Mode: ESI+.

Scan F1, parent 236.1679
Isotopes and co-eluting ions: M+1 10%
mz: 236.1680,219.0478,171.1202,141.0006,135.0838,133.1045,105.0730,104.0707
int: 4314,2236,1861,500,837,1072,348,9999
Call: Small ions: 104.0707 C4H10NO2+. Formula candidates: C11H26NO2S+ (67% of fragment height). Top candidate: [M+H]+ of C11H25NO2S. RT = 409 s Energy setting: 30.

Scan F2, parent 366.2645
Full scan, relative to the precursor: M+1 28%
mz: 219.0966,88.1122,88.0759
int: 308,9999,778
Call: Assigned ions: 88.1122 C5H14N+, 88.0759 C4H10NO+. Ion formula probably C21H36NO4+. (p = 0.80). RT = 409 s Energy setting: 30.

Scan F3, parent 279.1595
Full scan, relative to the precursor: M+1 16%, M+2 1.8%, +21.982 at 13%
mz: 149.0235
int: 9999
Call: [M+H]+ of C16H22O4; a weak lead is Dibutyl phthalate, CCCCOC(=O)c1ccccc1C(=O)OCCCC or something close to it. Likely class: Benzene and substituted derivatives. (p = 0.62). RT = 409 s Energy setting: 30.
Structure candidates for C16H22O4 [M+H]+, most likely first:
  Dibutyl phthalate, CCCCOC(=O)c1ccccc1C(=O)OCCCC: 44%
  Diisobutyl phthalate, CC(C)COC(=O)c1ccccc1C(=O)OCC(C)C: 6%
  Octyl hydrogen phthalate, CCCCCCCCOC(=O)c1ccccc1C(=O)O: 5%
  not listed: 45%

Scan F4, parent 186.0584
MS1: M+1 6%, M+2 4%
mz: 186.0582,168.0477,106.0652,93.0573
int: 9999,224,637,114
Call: Mass differences fit H2O to 168.0477. Ion formula probably C8H12NO2S+. This spectrum alone may not be enough to confirm it. (p = 0.82). RT = 410 s Energy setting: 30.

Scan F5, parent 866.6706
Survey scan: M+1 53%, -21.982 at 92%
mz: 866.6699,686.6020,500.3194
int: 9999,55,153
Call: C48H93NNaO10+; most likely C48H93NO10 as [M+Na]+. No structure assigned. (p = 0.88). RT = 410 s Energy setting: 30.

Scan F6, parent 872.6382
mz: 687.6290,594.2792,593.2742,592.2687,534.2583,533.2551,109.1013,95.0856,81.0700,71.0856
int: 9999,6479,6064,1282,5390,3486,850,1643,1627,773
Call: Main product ions: 687.6290 C45H83O4+, 95.0856 C7H11+, 81.0700 C6H9+. Ion formula probably C48H91NO10P+. Likely class: Glycerophospholipids. (p = 0.88) The spectrum may be mixed. RT = 411 s Energy setting: 30.

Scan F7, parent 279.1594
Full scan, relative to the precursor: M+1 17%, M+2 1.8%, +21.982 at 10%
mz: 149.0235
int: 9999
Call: [M+H]+ of C16H22O4; a weak lead is Dibutyl phthalate, CCCCOC(=O)c1ccccc1C(=O)OCCCC or something close to it. (p = 0.62). RT = 412 s Energy setting: 30.
Structure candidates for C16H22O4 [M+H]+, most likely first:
  Dibutyl phthalate, CCCCOC(=O)c1ccccc1C(=O)OCCCC: 44%
  Diisobutyl phthalate, CC(C)COC(=O)c1ccccc1C(=O)OCC(C)C: 6%
  Octyl hydrogen phthalate, CCCCCCCCOC(=O)c1ccccc1C(=O)O: 5%
  not listed: 45%

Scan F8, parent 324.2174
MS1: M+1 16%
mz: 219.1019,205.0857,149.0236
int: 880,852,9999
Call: Likely Dipentyl phthalate, CCCCCOC(=O)c1ccccc1C(=O)OCCCCC or a close isomer (C18H26O4, [M+NH4]+). Likely class: Benzene and substituted derivatives. (p = 0.81). RT = 413 s Energy setting: 30.
Structure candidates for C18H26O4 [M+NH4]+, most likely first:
  Dipentyl phthalate, CCCCCOC(=O)c1ccccc1C(=O)OCCCCC: 11%
  1-O-butyl 2-O-hexyl benzene-1,2-dicarboxylate, CCCCCCOC(=O)c1ccccc1C(=O)OCCCC: 9%
  CCCCOC(=O)c1ccccc1C(=O)OCC(CC)CC: 6%
  CC(C)CCCOC(=O)c1ccccc1C(=O)OCC(C)C: 5%
  1-O-hexyl 2-O-(2-methylpropyl) benzene-1,2-dicarboxylate, CCCCCCOC(=O)c1ccccc1C(=O)OCC(C)C: 4%
  not listed: 65%

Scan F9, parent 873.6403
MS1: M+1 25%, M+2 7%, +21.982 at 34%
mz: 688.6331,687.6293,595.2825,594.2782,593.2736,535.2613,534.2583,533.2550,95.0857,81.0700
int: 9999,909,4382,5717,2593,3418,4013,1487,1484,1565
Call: Ion formula probably C48H91NO10P+. What was isolated is the M+1 isotope of that ion. RT = 414 s Energy setting: 30.

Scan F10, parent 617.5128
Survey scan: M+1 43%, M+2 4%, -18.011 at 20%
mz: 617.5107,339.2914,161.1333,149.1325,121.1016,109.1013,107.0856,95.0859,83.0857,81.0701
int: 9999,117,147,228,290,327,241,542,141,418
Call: C37H70NaO5+; most likely C37H70O5 as [M+Na]+. No structure assigned. (p = 0.91). RT = 414 s Energy setting: 30.

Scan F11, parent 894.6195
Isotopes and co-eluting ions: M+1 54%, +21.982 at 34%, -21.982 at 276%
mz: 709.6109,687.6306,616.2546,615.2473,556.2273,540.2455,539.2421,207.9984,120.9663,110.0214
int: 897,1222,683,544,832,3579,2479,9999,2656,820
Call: Fragments: 687.6306 C45H83O4+, 556.2273 C24H40NNaO10P+, 207.9984 C3H8NNaO6P+, 110.0214 C3H5NNaO2+. C48H90NNaO10P+; most likely C48H90NO10P as [M+Na]+. No structure assigned. Likely class: Glycerophospholipids. (p = 0.82). RT = 414 s Energy setting: 30.

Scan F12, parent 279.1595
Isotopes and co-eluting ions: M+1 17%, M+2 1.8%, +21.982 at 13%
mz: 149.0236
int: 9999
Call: [M+H]+ of C16H22O4; a weak lead is Dibutyl phthalate, CCCCOC(=O)c1ccccc1C(=O)OCCCC or something close to it. Likely class: Benzene and substituted derivatives. (p = 0.62). RT = 414 s Energy setting: 30.
Structure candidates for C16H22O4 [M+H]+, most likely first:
  Dibutyl phthalate, CCCCOC(=O)c1ccccc1C(=O)OCCCC: 44%
  Diisobutyl phthalate, CC(C)COC(=O)c1ccccc1C(=O)OCC(C)C: 6%
  Octyl hydrogen phthalate, CCCCCCCCOC(=O)c1ccccc1C(=O)O: 5%
  not listed: 45%

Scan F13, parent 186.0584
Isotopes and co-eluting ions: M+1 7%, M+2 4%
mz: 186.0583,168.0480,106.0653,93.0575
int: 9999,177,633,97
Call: Mass differences fit H2O to 168.0480. Ion formula probably C8H12NO2S+. This spectrum alone may not be enough to confirm it. (p = 0.82). RT = 415 s Energy setting: 30.

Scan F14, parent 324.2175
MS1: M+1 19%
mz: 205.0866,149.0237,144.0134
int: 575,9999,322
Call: Ion formula probably C18H30NO4+. Likely class: Benzene and substituted derivatives. (p = 0.89). RT = 416 s Energy setting: 30.

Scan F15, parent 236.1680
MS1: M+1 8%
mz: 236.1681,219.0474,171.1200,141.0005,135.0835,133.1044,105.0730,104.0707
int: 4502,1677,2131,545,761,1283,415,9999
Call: Small ions: 104.0707 C4H10NO2+. Formula candidates: C11H26NO2S+ (71% of fragment height). Top candidate: [M+H]+ of C11H25NO2S. RT = 416 s Energy setting: 30.

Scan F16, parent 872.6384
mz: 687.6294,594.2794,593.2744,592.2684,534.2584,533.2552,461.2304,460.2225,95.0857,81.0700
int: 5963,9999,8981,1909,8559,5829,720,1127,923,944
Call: Ion formula probably C48H91NO10P+. The spectrum may be mixed. RT = 416 s Energy setting: 30.

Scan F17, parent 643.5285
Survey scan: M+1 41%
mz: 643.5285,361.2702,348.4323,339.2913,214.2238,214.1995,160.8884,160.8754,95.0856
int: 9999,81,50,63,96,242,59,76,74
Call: Ion formula probably C39H72NaO5+. A better scan would help confirm this. RT = 416 s Energy setting: 30.

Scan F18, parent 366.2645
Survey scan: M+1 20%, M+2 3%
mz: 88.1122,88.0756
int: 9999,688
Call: Ion formula probably C21H36NO4+. (p = 0.78). RT = 416 s Energy setting: 30.

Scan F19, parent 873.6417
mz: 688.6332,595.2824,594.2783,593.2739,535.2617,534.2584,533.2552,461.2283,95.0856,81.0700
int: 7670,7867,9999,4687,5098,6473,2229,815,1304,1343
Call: Ion formula probably C48H91NO10P+. What was isolated is the M+1 isotope of that ion. The spectrum may be mixed. RT = 416 s Energy setting: 30.

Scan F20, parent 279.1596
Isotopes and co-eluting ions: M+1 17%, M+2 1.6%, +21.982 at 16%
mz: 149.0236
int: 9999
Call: [M+H]+ of C16H22O4; a weak lead is Dibutyl phthalate, CCCCOC(=O)c1ccccc1C(=O)OCCCC or something close to it. Likely class: Benzene and substituted derivatives. (p = 0.59). RT = 417 s Energy setting: 30.
Structure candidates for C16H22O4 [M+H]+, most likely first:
  Dibutyl phthalate, CCCCOC(=O)c1ccccc1C(=O)OCCCC: 44%
  Diisobutyl phthalate, CC(C)COC(=O)c1ccccc1C(=O)OCC(C)C: 6%
  Octyl hydrogen phthalate, CCCCCCCCOC(=O)c1ccccc1C(=O)O: 5%
  not listed: 45%

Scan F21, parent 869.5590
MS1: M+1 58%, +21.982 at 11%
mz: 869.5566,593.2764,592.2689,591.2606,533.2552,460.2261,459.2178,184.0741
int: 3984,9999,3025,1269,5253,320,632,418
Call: Ion formula probably C55H73N4O5+. (p = 0.51). RT = 417 s Energy setting: 30.
Structure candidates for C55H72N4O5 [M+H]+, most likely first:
  C=Cc1c(C)c2cc3nc(c4c5[nH]c(cc6nc(cc1[nH]2)C(C)=C6CC)c(C)c5C(=O)C4C(=O)OC)C(CCC(=O)OCC=C(C)CCC=C(C)CCCC(C)CCCC(C)C)C3C (in silico): 13%
  not listed: 87%

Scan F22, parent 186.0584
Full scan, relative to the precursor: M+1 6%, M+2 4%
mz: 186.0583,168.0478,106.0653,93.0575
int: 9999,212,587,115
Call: Mass differences fit H2O to 168.0478. Ion formula probably C8H12NO2S+. This spectrum alone may not be enough to confirm it. (p = 0.82). RT = 418 s Energy setting: 30.

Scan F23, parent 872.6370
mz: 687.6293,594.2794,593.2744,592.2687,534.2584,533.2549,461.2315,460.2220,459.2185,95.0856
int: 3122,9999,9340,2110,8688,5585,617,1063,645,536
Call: Peaks explained: 687.6293 C45H83O4+, 95.0856 C7H11+. Ion formula probably C48H91NO10P+. The spectrum may be mixed. RT = 419 s Energy setting: 30.

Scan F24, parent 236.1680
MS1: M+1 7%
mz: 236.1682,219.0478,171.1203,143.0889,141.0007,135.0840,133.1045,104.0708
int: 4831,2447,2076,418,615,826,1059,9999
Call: Small ions: 104.0708 C4H10NO2+. Formula candidates: C11H26NO2S+ (73% of fragment height). Top candidate: [M+H]+ of C11H25NO2S. RT = 419 s Energy setting: 30.

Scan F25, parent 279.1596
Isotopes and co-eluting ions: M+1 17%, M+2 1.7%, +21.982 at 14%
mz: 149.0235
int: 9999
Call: [M+H]+ of C16H22O4; a weak lead is Dibutyl phthalate, CCCCOC(=O)c1ccccc1C(=O)OCCCC or something close to it. (p = 0.57). RT = 419 s Energy setting: 30.
Structure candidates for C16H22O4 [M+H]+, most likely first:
  Dibutyl phthalate, CCCCOC(=O)c1ccccc1C(=O)OCCCC: 44%
  Diisobutyl phthalate, CC(C)COC(=O)c1ccccc1C(=O)OCC(C)C: 6%
  Octyl hydrogen phthalate, CCCCCCCCOC(=O)c1ccccc1C(=O)O: 5%
  not listed: 45%

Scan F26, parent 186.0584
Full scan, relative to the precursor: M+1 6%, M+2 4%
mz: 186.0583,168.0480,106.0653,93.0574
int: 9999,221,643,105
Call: Mass differences fit H2O to 168.0480. Ion formula probably C8H12NO2S+. This spectrum alone may not be enough to confirm it. (p = 0.84). RT = 420 s Energy setting: 30.

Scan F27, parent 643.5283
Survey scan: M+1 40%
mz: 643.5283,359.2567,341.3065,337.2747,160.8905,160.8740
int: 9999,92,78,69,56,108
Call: Ion formula C39H72NaO5+; adduct and structure open. RT = 421 s Energy setting: 30.

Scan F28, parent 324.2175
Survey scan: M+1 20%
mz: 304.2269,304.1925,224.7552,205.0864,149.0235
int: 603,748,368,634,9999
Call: C18H30NO4+; most likely C18H26O4 as [M+NH4]+. No structure assigned. Likely class: Benzene and substituted derivatives. (p = 0.95). RT = 421 s Energy setting: 30.
Structure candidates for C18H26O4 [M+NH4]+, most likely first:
  1-O-butyl 2-O-hexyl benzene-1,2-dicarboxylate, CCCCCCOC(=O)c1ccccc1C(=O)OCCCC: 13%
  not listed: 87%

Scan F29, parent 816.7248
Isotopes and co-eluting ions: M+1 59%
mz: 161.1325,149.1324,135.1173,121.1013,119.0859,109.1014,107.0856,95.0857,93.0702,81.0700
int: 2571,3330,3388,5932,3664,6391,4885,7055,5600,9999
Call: Small ions: 109.1014 C8H13+, 95.0857 C7H11+, 81.0700 C6H9+. RT = 422 s Energy setting: 30.

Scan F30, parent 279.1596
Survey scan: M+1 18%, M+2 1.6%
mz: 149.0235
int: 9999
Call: [M+H]+ of C16H22O4; a weak lead is Dibutyl phthalate, CCCCOC(=O)c1ccccc1C(=O)OCCCC or something close to it. Likely class: Benzene and substituted derivatives. (p = 0.60). RT = 422 s Energy setting: 30.
Structure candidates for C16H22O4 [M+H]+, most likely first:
  Dibutyl phthalate, CCCCOC(=O)c1ccccc1C(=O)OCCCC: 44%
  Diisobutyl phthalate, CC(C)COC(=O)c1ccccc1C(=O)OCC(C)C: 6%
  Octyl hydrogen phthalate, CCCCCCCCOC(=O)c1ccccc1C(=O)O: 5%
  not listed: 45%

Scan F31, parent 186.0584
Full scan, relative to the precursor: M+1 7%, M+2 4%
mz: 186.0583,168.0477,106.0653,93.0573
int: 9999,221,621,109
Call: Mass differences fit H2O to 168.0477. Ion formula probably C8H12NO2S+. This spectrum alone may not be enough to confirm it. (p = 0.81). RT = 423 s Energy setting: 30.

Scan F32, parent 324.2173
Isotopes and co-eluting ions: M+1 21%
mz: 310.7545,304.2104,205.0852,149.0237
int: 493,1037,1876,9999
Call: C18H30NO4+; most likely C18H26O4 as [M+NH4]+. No structure assigned. Likely class: Benzene and substituted derivatives. (p = 0.83). RT = 424 s Energy setting: 30.
Structure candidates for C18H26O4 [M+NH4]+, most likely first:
  1-O-butyl 2-O-hexyl benzene-1,2-dicarboxylate, CCCCCCOC(=O)c1ccccc1C(=O)OCCCC: 12%
  not listed: 88%

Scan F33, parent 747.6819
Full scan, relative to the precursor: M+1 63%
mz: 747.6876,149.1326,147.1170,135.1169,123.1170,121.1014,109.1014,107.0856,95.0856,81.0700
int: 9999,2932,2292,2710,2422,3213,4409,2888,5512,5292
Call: Formula candidates: C55H87+ (100% of fragment height); C43H91N2O7+ (100% of fragment height). Top candidate: [M+H]+ of C55H86. Under C55H87+: fragments: 121.1014 C9H13+, 109.1014 C8H13+, 95.0856 C7H11+, 81.0700 C6H9+. RT = 424 s Energy setting: 30.

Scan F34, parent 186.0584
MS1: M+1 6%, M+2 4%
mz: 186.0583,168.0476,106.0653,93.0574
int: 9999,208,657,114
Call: Mass differences fit H2O to 168.0476. Ion formula probably C8H12NO2S+. This spectrum alone may not be enough to confirm it. (p = 0.82). RT = 425 s Energy setting: 30.

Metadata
Species: Arabidopsis thaliana
Mass spectrometer: Thermo Q Exactive HF hybrid Orbitrap
This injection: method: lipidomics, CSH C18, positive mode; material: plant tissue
Study: Arabidopsis Nit1 knockout metabolomics
